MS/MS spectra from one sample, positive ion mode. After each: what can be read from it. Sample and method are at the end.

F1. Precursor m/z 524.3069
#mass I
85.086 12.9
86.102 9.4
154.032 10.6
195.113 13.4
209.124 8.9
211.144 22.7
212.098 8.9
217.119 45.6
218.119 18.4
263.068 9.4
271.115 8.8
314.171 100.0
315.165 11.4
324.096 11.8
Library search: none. Formula: undetermined. tR 177 s.

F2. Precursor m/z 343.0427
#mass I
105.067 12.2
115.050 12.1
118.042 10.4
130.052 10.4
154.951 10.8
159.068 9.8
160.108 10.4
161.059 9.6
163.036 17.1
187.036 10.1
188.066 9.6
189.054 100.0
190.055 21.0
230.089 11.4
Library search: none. Tentative formulas, best first: C13H15N2O5S2+ (score 0.26, explains 83%). tR 237 s.

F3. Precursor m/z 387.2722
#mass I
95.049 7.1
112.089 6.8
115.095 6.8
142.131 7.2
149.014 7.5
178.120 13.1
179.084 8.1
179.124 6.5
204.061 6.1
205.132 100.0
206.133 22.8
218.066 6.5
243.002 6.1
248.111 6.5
Ion formula C20H36N4NaO2+; adduct and structure open. A better scan would help confirm this. tR 238 s.

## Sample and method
Source given for the study: Homo sapiens
MS platform: maXis
Preparation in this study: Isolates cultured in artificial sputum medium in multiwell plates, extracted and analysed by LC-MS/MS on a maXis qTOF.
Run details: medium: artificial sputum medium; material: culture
Dataset: CF Strains ASM Media
MassIVE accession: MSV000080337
